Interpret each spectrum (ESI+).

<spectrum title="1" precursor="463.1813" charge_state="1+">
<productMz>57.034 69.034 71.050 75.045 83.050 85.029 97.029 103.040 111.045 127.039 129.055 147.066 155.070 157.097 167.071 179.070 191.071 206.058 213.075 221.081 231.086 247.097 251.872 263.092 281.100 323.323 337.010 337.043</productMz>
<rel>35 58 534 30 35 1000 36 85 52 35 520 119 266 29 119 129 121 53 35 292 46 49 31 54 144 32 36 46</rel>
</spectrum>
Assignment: Fragment formulas: 129.055 C6H9O3+, 85.029 C4H5O2+, 71.050 C4H7O+. Likely Forsythoside E, CC1OC(OCC2OC(OCCc3ccc(O)c(O)c3)C(O)C(O)C2O)C(O)C(O)C1O or a close isomer (C20H30O12, [M+H]+). Class: Organooxygen compounds. Elutes at 207 s.

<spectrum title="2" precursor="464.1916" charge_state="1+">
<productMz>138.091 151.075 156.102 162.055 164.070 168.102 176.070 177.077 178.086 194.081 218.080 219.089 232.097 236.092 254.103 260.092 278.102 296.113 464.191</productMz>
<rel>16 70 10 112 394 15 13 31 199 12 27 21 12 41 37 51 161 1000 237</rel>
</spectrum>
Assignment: Ion C23H30NO9+, likely [M+H]+ of C23H29NO9; structure open. Elutes at 116 s.

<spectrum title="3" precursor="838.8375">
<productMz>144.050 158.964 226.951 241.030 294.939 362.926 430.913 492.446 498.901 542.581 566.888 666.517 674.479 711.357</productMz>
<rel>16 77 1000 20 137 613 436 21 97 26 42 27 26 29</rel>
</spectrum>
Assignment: Likely salt cluster ion: C12H8O20F6Na11+. Elutes at 108 s.

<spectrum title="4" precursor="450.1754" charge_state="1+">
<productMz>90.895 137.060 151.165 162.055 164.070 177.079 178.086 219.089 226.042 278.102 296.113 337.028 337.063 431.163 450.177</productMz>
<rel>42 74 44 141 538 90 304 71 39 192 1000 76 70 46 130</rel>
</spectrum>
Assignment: Ion C22H28NO9+, likely [M+H]+ of C22H27NO9; structure open. Elutes at 116 s.

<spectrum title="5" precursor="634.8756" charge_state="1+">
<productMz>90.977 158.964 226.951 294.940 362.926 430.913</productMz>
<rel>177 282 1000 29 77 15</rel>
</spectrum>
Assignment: Reads as inorganic or metal-containing ion. Elutes at 108 s.

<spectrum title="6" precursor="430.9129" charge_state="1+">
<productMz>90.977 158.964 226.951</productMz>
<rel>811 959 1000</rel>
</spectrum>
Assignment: Reads as inorganic or metal-containing ion. Elutes at 108 s.

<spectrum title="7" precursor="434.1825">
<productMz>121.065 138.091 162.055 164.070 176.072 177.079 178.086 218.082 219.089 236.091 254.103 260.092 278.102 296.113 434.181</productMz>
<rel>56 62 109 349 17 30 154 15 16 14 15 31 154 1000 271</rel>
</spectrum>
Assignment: Assigned ions: 296.113 C14H18NO6+, 278.102 C14H16NO5+, 178.086 C10H12NO2+, 164.070 C9H10NO2+. Ion formula probably C22H28NO8+. Elutes at 116 s.

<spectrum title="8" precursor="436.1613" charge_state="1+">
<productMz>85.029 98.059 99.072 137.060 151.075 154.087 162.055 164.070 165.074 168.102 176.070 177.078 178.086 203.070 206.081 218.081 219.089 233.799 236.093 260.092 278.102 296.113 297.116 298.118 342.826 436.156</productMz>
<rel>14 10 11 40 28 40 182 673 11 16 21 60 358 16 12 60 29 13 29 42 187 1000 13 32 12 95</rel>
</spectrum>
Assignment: Ion formula probably C21H26NO9+. Elutes at 115 s.

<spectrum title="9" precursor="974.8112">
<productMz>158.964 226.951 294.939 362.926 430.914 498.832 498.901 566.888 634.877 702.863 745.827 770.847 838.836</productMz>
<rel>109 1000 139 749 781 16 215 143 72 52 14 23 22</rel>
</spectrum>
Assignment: Likely salt cluster ion: C14H14O28Na15+. Elutes at 107 s.

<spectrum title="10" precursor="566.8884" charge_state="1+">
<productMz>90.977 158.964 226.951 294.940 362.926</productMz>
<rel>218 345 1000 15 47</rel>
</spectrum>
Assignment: Reads as inorganic or metal-containing ion. Elutes at 106 s.

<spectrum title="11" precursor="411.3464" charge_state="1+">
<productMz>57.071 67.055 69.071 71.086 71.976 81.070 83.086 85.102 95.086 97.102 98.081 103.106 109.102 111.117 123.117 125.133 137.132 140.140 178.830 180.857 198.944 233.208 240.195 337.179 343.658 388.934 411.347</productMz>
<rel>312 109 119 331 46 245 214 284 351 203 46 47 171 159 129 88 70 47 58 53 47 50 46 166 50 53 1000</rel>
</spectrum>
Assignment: Ion C25H47O4+, likely [M+H-H2O]+ of C25H48O5; structure open. Class: Glycerolipids. Elutes at 55 s.

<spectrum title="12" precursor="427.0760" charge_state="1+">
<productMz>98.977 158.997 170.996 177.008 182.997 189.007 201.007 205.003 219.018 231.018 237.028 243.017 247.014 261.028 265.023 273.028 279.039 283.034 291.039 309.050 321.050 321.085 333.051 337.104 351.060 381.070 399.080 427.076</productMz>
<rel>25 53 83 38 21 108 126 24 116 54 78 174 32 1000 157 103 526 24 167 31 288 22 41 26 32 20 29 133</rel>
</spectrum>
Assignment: Ranked ion formulas (unconfirmed): C16H21NaO10P+ (96% of fragment height). Losses from the precursor: C6H10O5 to 265.023. Elutes at 111 s.

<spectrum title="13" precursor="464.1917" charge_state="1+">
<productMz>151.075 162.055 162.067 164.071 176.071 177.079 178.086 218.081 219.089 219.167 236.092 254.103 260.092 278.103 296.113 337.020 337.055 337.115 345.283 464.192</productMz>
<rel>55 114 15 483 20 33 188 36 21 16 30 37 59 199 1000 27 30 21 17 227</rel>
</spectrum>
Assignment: Peaks explained: 296.113 C14H18NO6+, 278.103 C14H16NO5+, 178.086 C10H12NO2+, 164.071 C9H10NO2+. Ion C23H30NO9+, likely [M+H]+ of C23H29NO9; structure open. Elutes at 196 s.

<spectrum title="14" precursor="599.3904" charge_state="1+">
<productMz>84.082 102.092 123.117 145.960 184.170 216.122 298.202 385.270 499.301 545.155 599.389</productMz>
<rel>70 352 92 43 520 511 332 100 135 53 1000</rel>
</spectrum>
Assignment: Ranked ion formulas (unconfirmed): C31H55N2O9+ (90% of fragment height). By mass alone: 123.117 C9H15+, 102.092 C5H12NO+, 84.082 C5H10N+. Elutes at 116 s.

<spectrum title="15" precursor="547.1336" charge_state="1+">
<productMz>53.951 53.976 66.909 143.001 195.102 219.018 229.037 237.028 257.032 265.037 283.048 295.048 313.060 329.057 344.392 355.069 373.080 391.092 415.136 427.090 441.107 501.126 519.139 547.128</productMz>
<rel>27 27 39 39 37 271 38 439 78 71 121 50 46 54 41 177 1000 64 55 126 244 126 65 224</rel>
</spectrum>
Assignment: Ranked ion formulas (unconfirmed): C20H27N4O12S+ (94% of fragment height). Elutes at 207 s.

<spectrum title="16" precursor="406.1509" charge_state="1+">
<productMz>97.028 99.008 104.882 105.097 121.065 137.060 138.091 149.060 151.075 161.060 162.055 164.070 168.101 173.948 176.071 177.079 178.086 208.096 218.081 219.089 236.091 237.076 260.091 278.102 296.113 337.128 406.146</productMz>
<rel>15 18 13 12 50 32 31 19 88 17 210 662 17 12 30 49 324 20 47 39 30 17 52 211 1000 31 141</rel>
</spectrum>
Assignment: Ranked ion formulas (unconfirmed): C20H24NO8+ (100% of fragment height). By mass alone: 121.065 C8H9O+. Elutes at 115 s.

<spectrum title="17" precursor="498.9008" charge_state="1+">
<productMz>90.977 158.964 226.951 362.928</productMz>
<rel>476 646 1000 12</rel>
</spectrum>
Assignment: Likely salt cluster ion: C7H3O10F6Na6+. Elutes at 108 s.

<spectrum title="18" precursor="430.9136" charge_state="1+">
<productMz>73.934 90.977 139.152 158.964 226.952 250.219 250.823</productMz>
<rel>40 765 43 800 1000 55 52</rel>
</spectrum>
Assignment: Reads as inorganic or metal-containing ion. Elutes at 109 s.

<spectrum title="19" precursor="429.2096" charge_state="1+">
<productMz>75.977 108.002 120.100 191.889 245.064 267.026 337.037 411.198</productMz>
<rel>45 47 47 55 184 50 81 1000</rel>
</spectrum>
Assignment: Ranked ion formulas (unconfirmed): C23H27F2N4O2+ (66% of fragment height). Losses from the precursor: H2O to 411.198. Elutes at 215 s.

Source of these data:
Source: Encephalartos altensteinii
MS platform: Orbitrap Fusion
Study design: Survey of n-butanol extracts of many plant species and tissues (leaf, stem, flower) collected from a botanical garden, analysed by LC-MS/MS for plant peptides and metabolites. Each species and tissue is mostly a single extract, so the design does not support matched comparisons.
Setting: botanical garden, adult live plants
Material: leaf
Project: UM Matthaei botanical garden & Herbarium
